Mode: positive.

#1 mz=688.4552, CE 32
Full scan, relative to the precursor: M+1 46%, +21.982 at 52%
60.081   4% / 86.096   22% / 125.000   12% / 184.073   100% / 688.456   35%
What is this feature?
Best ion formula, uncertain: C36H67NO9P+. (p = 0.88). It comes off at 371 s.
Peak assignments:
  60.081: C3H10N+
  86.096: C5H12N+
  125.000: C2H6O4P+
  184.073: C5H15NO4P+
  688.456: precursor

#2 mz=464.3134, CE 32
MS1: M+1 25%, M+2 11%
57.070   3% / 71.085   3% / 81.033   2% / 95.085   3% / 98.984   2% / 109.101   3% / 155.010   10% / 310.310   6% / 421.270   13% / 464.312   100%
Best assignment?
Best ion formula, uncertain: C23H47NO6P+. (p = 0.86). It comes off at 386 s.
Peak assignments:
  57.070: C4H9+
  71.085: C5H11+
  81.033: C5H5O+
  95.085: C7H11+
  98.984: H4O4P+
  109.101: C8H13+
  155.010: C3H8O5P+
  310.310: C20H40NO+
  421.270: C21H42O6P+ (C2H5N lost)
  464.312: precursor

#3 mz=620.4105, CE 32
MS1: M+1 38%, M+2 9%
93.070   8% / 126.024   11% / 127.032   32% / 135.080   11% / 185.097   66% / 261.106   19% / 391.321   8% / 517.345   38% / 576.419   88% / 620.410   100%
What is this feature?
Losses from the precursor: CO2 to 576.419. By mass alone: 93.070 C7H9+. It comes off at 366 s.

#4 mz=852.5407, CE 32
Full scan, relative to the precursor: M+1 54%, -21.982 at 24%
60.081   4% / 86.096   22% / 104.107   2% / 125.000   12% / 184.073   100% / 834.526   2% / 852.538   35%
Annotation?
Best ion formula, uncertain: C46H79NO11P+. Another ion of the same compound would help confirm this. (p = 0.70). It comes off at 373 s.
Peak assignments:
  60.081: C3H10N+
  86.096: C5H12N+
  125.000: C2H6O4P+
  184.073: C5H15NO4P+
  852.538: precursor

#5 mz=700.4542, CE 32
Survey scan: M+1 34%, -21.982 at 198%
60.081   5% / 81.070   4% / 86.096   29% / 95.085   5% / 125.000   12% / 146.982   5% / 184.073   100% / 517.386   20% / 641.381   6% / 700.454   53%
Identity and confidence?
The ion is C35H68NNaO9P+. Likely class: Glycerophospholipids. This scan alone may not settle the call. (p = 0.93). It comes off at 389 s.
Peak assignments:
  60.081: C3H10N+
  86.096: C5H12N+
  95.085: C7H11+
  146.982: C2H5NaO4P+
  641.381: C32H59NaO9P+ (C3H9N lost)
  700.454: precursor

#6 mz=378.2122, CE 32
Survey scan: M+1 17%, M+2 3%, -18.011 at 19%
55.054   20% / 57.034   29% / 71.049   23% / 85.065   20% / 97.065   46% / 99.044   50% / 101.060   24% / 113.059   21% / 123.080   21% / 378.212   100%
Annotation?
Best ion formula, uncertain: C17H32NO8+. (p = 0.70). It comes off at 403 s.
Peak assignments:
  55.054: C4H7+
  57.034: C3H5O+
  71.049: C4H7O+
  85.065: C5H9O+
  97.065: C6H9O+
  99.044: C5H7O2+
  101.060: C5H9O2+
  113.059: C6H9O2+
  378.212: precursor

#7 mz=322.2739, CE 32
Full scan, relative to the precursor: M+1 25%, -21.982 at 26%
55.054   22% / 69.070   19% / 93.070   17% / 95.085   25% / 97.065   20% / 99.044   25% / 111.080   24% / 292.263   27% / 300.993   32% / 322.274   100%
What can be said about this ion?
The ion is C20H36NO2+. This scan alone may not settle the call. (p = 0.95). It comes off at 382 s.
Peak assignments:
  55.054: C4H7+
  69.070: C5H9+
  93.070: C7H9+
  95.085: C7H11+
  97.065: C6H9O+
  99.044: C5H7O2+
  111.080: C7H11O+
  292.263: C19H34NO+ (CH2O lost)
  322.274: precursor

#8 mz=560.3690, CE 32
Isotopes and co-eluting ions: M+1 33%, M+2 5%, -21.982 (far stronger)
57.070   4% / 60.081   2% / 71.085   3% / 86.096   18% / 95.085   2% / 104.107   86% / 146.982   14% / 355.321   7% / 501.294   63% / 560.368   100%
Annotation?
Tentatively the lipid LPC 19:0 (C27H56NO7P, [M+Na]+). (p = 0.50). It comes off at 401 s.
Peak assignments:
  57.070: C4H9+
  86.096: C5H12N+
  104.107: C5H14NO+
  146.982: C2H5NaO4P+
  355.321: C22H43O3+
  501.294: C24H47NaO7P+ (C3H9N lost)
  560.368: precursor

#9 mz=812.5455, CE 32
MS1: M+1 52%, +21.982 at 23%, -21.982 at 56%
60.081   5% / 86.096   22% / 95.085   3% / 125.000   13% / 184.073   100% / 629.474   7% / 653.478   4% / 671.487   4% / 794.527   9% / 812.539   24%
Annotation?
C44H79NO10P+; most likely C44H78NO10P as [M+H]+. No structure assigned. Likely class: Glycerophospholipids. (p = 0.71). It comes off at 404 s.
Peak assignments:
  60.081: C3H10N+
  86.096: C5H12N+
  125.000: C2H6O4P+
  184.073: C5H15NO4P+
  794.527: C44H77NO9P+ (H2O lost)
  812.539: precursor

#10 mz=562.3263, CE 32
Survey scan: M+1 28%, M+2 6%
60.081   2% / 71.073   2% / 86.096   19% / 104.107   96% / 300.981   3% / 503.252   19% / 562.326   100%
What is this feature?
Tentatively the lipid LPC 18:0 (C26H54NO7P, [M+K]+). (p = 0.56). It comes off at 377 s.
Peak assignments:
  86.096: C5H12N+
  104.107: C5H14NO+
  503.252: C23H45KO7P+ (C3H9N lost)
  562.326: precursor

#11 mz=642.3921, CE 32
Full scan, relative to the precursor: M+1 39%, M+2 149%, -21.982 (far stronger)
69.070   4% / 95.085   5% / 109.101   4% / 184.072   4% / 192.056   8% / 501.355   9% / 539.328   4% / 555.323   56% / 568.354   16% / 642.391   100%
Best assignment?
By mass alone: 109.101 C8H13+, 95.085 C7H11+, 69.070 C5H9+. It comes off at 366 s.

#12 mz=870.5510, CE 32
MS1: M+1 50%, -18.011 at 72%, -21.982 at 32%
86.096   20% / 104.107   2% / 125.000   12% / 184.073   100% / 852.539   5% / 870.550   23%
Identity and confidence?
Best ion formula, uncertain: C46H81NO12P+. (p = 0.76). It comes off at 398 s.
Peak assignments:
  86.096: C5H12N+
  125.000: C2H6O4P+
  184.073: C5H15NO4P+
  852.539: C46H79NO11P+ (H2O lost)
  870.550: precursor
Chance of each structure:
  CCCCCC(O)C=CC1C(=O)CC(O)C1CCCCCCC(=O)OC(COC(=O)CCCCCCCCc1oc(CCC)c(C)c1C)COP(=O)(O)OCC[N+](C)(C)C as [M+H]+ (15%)
  CCCCCC(O)C=CC1C(=O)CC(O)C1CCCCCCC(=O)OCC(COP(=O)(O)OCC[N+](C)(C)C)OC(=O)CCCCCCCCc1oc(CCC)c(C)c1C as [M+H]+ (8%)
  CCC=CCC(C=CC1C2CC(OO2)C1CC=CCCCC(=O)OC(COC(=O)CCCCCCCC=CCCCCCCCC)COP(=O)([O-])OCC[N+](C)(C)C)OO as [M+H]+ (3%)
  other (74%)

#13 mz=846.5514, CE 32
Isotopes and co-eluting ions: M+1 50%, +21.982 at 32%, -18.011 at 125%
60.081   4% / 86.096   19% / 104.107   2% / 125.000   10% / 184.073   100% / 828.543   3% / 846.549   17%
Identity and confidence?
Tentatively the lipid PC 36:4;O4 (C44H80NO12P, [M+H]+). (p = 0.51). It comes off at 403 s.
Peak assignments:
  86.096: C5H12N+
  125.000: C2H6O4P+
  184.073: C5H15NO4P+
  846.549: precursor

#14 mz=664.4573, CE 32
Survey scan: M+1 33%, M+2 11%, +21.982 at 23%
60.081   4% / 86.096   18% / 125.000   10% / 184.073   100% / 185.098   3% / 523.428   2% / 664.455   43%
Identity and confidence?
Likely the lipid PC 26:1;O (C34H66NO9P, [M+H]+). (p = 0.78). It comes off at 397 s.
Peak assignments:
  60.081: C3H10N+
  86.096: C5H12N+
  125.000: C2H6O4P+
  184.073: C5H15NO4P+
  664.455: precursor

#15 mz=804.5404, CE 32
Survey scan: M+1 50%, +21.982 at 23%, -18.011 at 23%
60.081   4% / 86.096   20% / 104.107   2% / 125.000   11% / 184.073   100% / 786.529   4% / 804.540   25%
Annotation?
Best ion formula, uncertain: C42H79NO11P+. Another ion of the same compound would help confirm this. (p = 0.65). It comes off at 392 s.
Peak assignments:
  60.081: C3H10N+
  86.096: C5H12N+
  125.000: C2H6O4P+
  184.073: C5H15NO4P+
  786.529: C42H77NO10P+ (H2O lost)
  804.540: precursor

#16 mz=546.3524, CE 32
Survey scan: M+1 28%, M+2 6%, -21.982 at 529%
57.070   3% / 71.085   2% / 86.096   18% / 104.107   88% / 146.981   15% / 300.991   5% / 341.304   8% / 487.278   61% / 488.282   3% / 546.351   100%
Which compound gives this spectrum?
C26H54NNaO7P+; most likely C26H54NO7P as [M+Na]+. No structure assigned. (p = 0.97). It comes off at 384 s.
Peak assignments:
  86.096: C5H12N+
  104.107: C5H14NO+
  146.981: C2H5NaO4P+
  341.304: C21H41O3+
  487.278: C23H45NaO7P+ (C3H9N lost)
  546.351: precursor

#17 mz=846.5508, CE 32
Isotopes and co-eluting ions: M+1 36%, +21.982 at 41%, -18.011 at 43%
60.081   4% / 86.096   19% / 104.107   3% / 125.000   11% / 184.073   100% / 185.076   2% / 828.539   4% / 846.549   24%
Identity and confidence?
Tentatively the lipid PC 36:4;O4 (C44H80NO12P, [M+H]+). (p = 0.51). It comes off at 386 s.
Peak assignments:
  60.081: C3H10N+
  86.096: C5H12N+
  125.000: C2H6O4P+
  184.073: C5H15NO4P+
  828.539: C44H79NO11P+ (H2O lost)
  846.549: precursor

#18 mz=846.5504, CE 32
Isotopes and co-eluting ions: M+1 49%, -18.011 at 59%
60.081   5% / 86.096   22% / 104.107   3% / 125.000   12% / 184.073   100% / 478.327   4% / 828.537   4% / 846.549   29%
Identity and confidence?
Tentatively the lipid PC 36:4;O4 (C44H80NO12P, [M+H]+). (p = 0.51). It comes off at 378 s.
Peak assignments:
  60.081: C3H10N+
  86.096: C5H12N+
  125.000: C2H6O4P+
  184.073: C5H15NO4P+
  828.537: C44H79NO11P+ (H2O lost)
  846.549: precursor

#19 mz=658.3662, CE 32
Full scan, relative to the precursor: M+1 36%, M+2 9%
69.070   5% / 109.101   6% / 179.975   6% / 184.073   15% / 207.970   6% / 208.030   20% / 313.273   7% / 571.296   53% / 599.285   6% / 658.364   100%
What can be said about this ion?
By mass alone: 109.101 C8H13+, 69.070 C5H9+. It comes off at 372 s.

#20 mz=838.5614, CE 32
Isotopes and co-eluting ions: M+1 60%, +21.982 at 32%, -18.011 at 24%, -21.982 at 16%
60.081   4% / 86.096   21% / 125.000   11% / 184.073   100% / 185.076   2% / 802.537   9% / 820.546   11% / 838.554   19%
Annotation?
Losses from the precursor: H2O to 820.546. By mass alone: 86.096 C5H12N+. It comes off at 401 s.

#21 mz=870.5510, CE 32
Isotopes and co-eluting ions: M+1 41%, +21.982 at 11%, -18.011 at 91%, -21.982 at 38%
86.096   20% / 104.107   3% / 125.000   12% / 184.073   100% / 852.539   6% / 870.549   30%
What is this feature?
Best ion formula, uncertain: C46H81NO12P+. (p = 0.76). It comes off at 373 s.
Peak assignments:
  86.096: C5H12N+
  125.000: C2H6O4P+
  184.073: C5H15NO4P+
  852.539: C46H79NO11P+ (H2O lost)
  870.549: precursor
Chance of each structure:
  CCCCCC(O)C=CC1C(=O)CC(O)C1CCCCCCC(=O)OC(COC(=O)CCCCCCCCc1oc(CCC)c(C)c1C)COP(=O)(O)OCC[N+](C)(C)C as [M+H]+ (15%)
  CCCCCC(O)C=CC1C(=O)CC(O)C1CCCCCCC(=O)OCC(COP(=O)(O)OCC[N+](C)(C)C)OC(=O)CCCCCCCCc1oc(CCC)c(C)c1C as [M+H]+ (8%)
  CCC=CCC(C=CC1C2CC(OO2)C1CC=CCCCC(=O)OC(COC(=O)CCCCCCCC=CCCCCCCCC)COP(=O)([O-])OCC[N+](C)(C)C)OO as [M+H]+ (3%)
  other (74%)

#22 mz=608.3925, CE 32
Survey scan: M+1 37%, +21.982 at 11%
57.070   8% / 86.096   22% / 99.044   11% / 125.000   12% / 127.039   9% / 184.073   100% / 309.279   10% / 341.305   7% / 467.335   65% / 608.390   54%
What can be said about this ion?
Best ion formula, uncertain: C30H59NO9P+. (p = 0.82). It comes off at 394 s.
Peak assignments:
  57.070: C4H9+
  86.096: C5H12N+
  99.044: C5H7O2+
  125.000: C2H6O4P+
  127.039: C6H7O3+
  184.073: C5H15NO4P+
  309.279: C20H37O2+
  341.305: C21H41O3+
  467.335: C27H47O6+
  608.390: precursor

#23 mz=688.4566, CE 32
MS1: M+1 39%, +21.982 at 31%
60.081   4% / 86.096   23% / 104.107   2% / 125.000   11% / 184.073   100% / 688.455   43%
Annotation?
Best ion formula, uncertain: C36H67NO9P+. Likely class: Glycerophospholipids. (p = 0.88). It comes off at 399 s.
Peak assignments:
  60.081: C3H10N+
  86.096: C5H12N+
  125.000: C2H6O4P+
  184.073: C5H15NO4P+
  688.455: precursor

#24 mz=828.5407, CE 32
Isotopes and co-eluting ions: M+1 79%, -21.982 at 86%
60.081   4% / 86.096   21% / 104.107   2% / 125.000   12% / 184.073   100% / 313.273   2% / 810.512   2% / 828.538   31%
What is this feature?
Best ion formula, uncertain: C44H79NO11P+. (p = 0.87). It comes off at 378 s.
Peak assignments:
  60.081: C3H10N+
  86.096: C5H12N+
  125.000: C2H6O4P+
  184.073: C5H15NO4P+
  828.538: precursor

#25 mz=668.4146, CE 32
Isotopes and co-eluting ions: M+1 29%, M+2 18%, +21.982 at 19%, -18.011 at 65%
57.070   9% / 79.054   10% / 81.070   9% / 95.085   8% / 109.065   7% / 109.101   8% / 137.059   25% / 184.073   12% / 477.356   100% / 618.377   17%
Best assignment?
Best ion formula, uncertain: C32H63NO11P+. Another ion of the same compound would help confirm this. (p = 0.69). It comes off at 384 s.
Peak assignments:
  57.070: C4H9+
  79.054: C6H7+
  81.070: C6H9+
  95.085: C7H11+
  109.065: C7H9O+
  109.101: C8H13+
  137.059: C8H9O2+
  184.073: C5H15NO4P+
  477.356: C29H49O5+
  618.377: C31H57NO9P+ (CH6O2 lost)

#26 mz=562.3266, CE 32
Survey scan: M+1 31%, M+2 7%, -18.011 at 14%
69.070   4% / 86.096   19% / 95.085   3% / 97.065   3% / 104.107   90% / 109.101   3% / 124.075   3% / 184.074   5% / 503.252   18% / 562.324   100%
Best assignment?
Tentatively the lipid LPC 18:0 (C26H54NO7P, [M+K]+). (p = 0.55). It comes off at 385 s.
Peak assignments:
  69.070: C5H9+
  86.096: C5H12N+
  104.107: C5H14NO+
  503.252: C23H45KO7P+ (C3H9N lost)
  562.324: precursor

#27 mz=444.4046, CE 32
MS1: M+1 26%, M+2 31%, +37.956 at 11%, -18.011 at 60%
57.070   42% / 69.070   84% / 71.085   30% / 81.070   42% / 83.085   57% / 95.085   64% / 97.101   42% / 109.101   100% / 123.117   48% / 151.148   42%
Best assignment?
Formula candidates: C26H54NO4+ (score 0.78, explains 100%). If C26H54NO4+: main product ions: 151.148 C11H19+, 109.101 C8H13+, 97.101 C7H13+, 95.085 C7H11+, 83.085 C6H11+, 81.070 C6H9+, 71.085 C5H11+, 69.070 C5H9+, 57.070 C4H9+. It comes off at 375 s.

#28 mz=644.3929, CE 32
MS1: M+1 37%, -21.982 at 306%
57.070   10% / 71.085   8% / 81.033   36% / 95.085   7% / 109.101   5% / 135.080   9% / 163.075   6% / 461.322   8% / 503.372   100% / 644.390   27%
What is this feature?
The ion is C31H60NNaO9P+. Likely class: Glycerophospholipids. This scan alone may not settle the call. (p = 0.96). It comes off at 392 s.
Peak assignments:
  57.070: C4H9+
  71.085: C5H11+
  81.033: C5H5O+
  95.085: C7H11+
  109.101: C8H13+
  135.080: C9H11O+
  163.075: C10H11O2+
  461.322: C26H46NaO5+
  644.390: precursor

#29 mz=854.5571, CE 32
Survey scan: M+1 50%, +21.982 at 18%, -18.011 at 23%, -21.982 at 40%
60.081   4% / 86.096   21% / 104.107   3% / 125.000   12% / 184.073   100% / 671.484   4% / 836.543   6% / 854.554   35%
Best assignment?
Tentatively the lipid PC 38:6;O3 (C46H80NO11P, [M+H]+). (p = 0.64). It comes off at 401 s.
Peak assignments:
  60.081: C3H10N+
  86.096: C5H12N+
  125.000: C2H6O4P+
  184.073: C5H15NO4P+
  836.543: C46H79NO10P+ (H2O lost)
  854.554: precursor

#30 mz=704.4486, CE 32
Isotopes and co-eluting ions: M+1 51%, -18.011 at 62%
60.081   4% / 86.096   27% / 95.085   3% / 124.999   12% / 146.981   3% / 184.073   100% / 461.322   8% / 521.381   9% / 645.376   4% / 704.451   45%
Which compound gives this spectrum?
Tentatively the lipid PC 28:3;O2 (C36H66NO10P, [M+H]+). (p = 0.64). It comes off at 384 s.
Peak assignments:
  60.081: C3H10N+
  86.096: C5H12N+
  124.999: C2H6O4P+
  184.073: C5H15NO4P+
  461.322: C28H45O5+
  521.381: C31H53O6+
  704.451: precursor

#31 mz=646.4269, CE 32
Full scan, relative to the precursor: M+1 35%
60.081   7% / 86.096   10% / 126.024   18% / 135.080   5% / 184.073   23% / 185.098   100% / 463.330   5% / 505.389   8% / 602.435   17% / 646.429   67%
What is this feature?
Losses from the precursor: CO2 to 602.435. By mass alone: 86.096 C5H12N+, 60.081 C3H10N+. It comes off at 380 s.

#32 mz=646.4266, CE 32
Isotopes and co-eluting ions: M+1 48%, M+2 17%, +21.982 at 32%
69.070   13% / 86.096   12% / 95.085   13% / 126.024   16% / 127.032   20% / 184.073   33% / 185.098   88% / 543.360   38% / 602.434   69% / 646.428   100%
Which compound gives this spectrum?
Losses from the precursor: CO2 to 602.434. By mass alone: 95.085 C7H11+, 86.096 C5H12N+, 69.070 C5H9+. It comes off at 372 s.

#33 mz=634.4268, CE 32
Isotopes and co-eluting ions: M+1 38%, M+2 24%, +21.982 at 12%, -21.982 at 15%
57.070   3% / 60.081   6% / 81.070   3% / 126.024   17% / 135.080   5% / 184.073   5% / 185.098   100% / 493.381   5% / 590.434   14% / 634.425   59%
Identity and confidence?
Losses from the precursor: CO2 to 590.434. By mass alone: 60.081 C3H10N+. It comes off at 397 s.

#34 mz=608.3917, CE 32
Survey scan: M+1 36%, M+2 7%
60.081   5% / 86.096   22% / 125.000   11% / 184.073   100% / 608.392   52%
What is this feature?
Tentatively the lipid PC 22:1;O (C30H58NO9P, [M+H]+). (p = 0.68). It comes off at 386 s.
Peak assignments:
  60.081: C3H10N+
  86.096: C5H12N+
  125.000: C2H6O4P+
  184.073: C5H15NO4P+
  608.392: precursor

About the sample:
Sample origin: Mus musculus
Acquired on: Thermo Q Exactive HF hybrid Orbitrap
Sample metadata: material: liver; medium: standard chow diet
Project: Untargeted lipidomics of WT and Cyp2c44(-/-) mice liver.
